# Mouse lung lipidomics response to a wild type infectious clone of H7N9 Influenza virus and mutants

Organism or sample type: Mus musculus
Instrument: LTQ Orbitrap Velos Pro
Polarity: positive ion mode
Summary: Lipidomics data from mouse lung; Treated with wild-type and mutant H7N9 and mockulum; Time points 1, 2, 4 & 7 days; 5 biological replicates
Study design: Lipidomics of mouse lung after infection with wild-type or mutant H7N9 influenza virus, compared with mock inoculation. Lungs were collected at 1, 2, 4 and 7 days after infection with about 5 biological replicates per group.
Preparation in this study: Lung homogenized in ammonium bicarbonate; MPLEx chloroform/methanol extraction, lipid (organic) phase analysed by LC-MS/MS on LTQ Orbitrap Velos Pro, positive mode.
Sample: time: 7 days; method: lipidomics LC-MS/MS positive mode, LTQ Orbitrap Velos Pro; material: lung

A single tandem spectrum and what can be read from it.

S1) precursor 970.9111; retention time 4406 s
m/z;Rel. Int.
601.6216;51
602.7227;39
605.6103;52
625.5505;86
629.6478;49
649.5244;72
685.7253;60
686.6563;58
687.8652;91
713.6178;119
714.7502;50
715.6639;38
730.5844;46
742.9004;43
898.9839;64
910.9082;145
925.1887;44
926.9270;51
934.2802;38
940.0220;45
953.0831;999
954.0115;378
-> Ion formula probably C63H120NO5+.
